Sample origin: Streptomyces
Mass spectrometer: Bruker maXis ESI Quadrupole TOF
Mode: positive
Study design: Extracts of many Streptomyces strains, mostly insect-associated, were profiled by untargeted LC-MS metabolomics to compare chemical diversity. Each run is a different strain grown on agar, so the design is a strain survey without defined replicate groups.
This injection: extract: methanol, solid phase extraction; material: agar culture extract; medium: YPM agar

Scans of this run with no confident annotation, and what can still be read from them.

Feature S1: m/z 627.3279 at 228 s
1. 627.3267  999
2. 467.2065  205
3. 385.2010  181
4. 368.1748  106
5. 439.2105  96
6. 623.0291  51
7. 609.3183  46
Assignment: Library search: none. Candidate ion formulas, none certain: C39H47O7+, score 0.52; C37H48NaO7+, score 0.11. Top candidate: [M+H]+ of C39H46O7. Assuming C39H47O7+: fragment formulas: 609.3183 C39H45O6+, 467.2065 C27H31O7+, 439.2105 C26H31O6+, 385.2010 C23H29O5+. Precursor loses H2O to 609.3183.

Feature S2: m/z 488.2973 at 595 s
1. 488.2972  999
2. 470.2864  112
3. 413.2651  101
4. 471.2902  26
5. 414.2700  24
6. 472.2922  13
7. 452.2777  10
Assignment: Likely glycocholic acid, CC(CCC(=O)NCC(=O)O)C1CCC2C3C(O)CC4CC(O)CCC4(C)C3CC(O)C12C or a close isomer (C26H43NO6, [M+Na]+). Likely class: Steroids and steroid derivatives.
Structure candidates for C26H43NO6 [M+Na]+, most likely first: 0.39 glycocholic acid, CC(CCC(=O)NCC(=O)O)C1CCC2C3C(O)CC4CC(O)CCC4(C)C3CC(O)C12C; 0.11 CC(CCC(=O)NCC(=O)O)C1CCC2C3CC(O)C4CC(O)CCC4(C)C3CC(O)C12C; 0.05 CC(CCC(=O)NCC(=O)O)C1CCC2C3(O)CCC4CC(O)CCC4(C)C3CC(O)C12C; 0.45 not listed
Fragment ions: m/z 488.2972 C26H43NNaO6+ precursor; m/z 470.2864 C26H41NNaO5+; m/z 413.2651 C24H38NaO4+

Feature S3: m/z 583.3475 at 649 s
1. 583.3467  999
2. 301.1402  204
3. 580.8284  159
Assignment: Ion formula probably C31H51O10+. This ion alone may not settle the call.

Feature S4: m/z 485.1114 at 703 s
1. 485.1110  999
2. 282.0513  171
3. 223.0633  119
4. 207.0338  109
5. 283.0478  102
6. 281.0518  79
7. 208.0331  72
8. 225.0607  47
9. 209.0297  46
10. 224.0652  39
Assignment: Likely siloxane background ion.

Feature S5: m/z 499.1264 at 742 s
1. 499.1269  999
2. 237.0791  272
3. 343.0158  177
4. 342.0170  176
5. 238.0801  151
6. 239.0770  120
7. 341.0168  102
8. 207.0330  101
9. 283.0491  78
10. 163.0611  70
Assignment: Likely metal adduct ion.

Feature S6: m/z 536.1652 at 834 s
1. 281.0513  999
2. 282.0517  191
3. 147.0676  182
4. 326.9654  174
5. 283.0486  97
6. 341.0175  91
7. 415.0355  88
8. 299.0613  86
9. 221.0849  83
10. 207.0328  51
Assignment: Likely siloxane background ion.

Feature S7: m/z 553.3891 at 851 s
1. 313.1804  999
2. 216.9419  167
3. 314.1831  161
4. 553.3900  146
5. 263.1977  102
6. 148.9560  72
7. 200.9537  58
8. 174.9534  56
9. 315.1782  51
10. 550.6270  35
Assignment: Ion formula probably C30H58NaO5S+.
Structure candidates for C30H58O5S [M+Na]+, most likely first: 0.37 Didodecyl 3,3'-sulphinylbispropionate, CCCCCCCCCCCCOC(=O)CC[S+]([O-])CCC(=O)OCCCCCCCCCCCC; 0.63 not listed
Fragment ions: m/z 553.3900 C30H58NaO5S+ precursor; m/z 313.1804 C15H30NaO3S+; m/z 263.1977 C15H28NaO2+

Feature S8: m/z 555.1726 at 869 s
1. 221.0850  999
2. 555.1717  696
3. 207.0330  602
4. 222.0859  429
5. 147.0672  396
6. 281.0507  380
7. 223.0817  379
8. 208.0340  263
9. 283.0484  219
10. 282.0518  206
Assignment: Likely siloxane background ion.

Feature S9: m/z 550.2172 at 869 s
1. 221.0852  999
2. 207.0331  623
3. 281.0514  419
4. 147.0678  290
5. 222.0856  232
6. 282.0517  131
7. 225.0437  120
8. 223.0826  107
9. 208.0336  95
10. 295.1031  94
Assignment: Likely siloxane background ion.

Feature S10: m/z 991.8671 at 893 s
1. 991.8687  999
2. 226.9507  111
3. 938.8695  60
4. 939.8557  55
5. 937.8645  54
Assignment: Likely siloxane background ion. A better scan would help confirm this.

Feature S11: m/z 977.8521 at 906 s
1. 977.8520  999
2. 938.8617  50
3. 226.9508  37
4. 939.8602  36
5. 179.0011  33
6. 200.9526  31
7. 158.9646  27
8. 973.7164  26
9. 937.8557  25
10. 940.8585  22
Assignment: Likely siloxane background ion. A better scan would help confirm this.

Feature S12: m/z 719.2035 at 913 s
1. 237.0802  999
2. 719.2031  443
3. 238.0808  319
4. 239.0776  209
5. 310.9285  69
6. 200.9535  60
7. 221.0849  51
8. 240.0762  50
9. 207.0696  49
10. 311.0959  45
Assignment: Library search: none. Candidate ion formulas, none certain: C27H45O18P2+, score 0.17.

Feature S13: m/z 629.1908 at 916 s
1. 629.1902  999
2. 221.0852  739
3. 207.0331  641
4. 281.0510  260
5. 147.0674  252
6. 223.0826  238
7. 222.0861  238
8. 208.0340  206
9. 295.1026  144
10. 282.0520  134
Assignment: Likely siloxane background ion.

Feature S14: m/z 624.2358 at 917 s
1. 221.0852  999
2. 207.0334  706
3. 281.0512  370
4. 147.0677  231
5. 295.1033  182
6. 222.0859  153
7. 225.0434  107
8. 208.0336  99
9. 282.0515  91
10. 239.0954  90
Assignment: Likely siloxane background ion.

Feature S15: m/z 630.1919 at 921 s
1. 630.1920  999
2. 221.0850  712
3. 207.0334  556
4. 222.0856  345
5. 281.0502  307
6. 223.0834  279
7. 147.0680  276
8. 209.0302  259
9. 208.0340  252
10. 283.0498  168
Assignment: Likely siloxane background ion.

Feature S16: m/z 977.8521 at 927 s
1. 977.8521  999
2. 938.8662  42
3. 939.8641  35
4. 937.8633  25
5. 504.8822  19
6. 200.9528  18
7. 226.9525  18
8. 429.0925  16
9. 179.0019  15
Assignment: Likely siloxane background ion. A better scan would help confirm this.
